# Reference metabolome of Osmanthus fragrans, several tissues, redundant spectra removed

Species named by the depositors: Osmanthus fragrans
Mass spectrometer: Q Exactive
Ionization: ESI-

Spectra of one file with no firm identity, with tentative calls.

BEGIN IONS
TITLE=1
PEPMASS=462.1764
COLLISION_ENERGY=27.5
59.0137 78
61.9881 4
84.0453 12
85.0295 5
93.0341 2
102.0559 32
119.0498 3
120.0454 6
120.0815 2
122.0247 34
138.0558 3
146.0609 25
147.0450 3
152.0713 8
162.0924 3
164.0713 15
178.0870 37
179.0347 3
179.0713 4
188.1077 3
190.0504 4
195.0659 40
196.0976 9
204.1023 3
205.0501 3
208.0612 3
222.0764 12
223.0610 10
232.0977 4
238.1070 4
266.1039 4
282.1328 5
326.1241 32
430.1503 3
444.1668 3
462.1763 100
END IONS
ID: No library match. No formula scored well. Small ions: 122.0247 C6H4NO2-, 120.0454 C7H6NO-, 102.0559 C4H8NO2-, 85.0295 C4H5O2-, 84.0453 C4H6NO-, 59.0137 C2H3O2-.

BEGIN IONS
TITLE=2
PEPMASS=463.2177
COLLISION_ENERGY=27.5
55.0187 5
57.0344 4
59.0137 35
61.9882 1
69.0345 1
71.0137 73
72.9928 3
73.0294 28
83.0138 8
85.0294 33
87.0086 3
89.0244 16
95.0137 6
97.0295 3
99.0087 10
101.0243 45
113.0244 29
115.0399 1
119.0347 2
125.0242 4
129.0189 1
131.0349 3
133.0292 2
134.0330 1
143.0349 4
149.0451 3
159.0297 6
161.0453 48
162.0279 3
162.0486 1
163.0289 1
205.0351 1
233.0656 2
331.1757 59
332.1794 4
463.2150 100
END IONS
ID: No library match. No formula scored well. Precursor loses C5H8O4 to 331.1757. Small ions: 125.0242 C6H5O3-, 113.0244 C5H5O3-, 101.0243 C4H5O3-, 99.0087 C4H3O3-, 95.0137 C5H3O2-, 89.0244 C3H5O3-, 85.0294 C4H5O2-, 83.0138 C4H3O2-, 73.0294 C3H5O2-, 71.0137 C3H3O2-, 59.0137 C2H3O2-, 57.0344 C3H5O-, 55.0187 C3H3O-.

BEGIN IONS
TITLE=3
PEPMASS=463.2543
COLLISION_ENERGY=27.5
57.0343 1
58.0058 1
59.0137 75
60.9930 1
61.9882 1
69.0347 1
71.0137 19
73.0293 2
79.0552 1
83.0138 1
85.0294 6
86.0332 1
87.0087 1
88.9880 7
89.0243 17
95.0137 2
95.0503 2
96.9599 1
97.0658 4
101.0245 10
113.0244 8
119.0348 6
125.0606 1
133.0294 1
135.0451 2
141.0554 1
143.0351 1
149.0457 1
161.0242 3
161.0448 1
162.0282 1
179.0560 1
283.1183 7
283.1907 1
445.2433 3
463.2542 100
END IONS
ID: Tentative composition C22H39O10-.
Annotated peaks: 463.2542 C22H39O10- (precursor); 161.0242 C9H5O3-; 119.0348 C4H7O4-; 113.0244 C5H5O3-; 101.0245 C4H5O3-; 97.0658 C6H9O-; 89.0243 C3H5O3-; 88.9880 C2HO4-; 85.0294 C4H5O2-; 71.0137 C3H3O2-; 59.0137 C2H3O2-
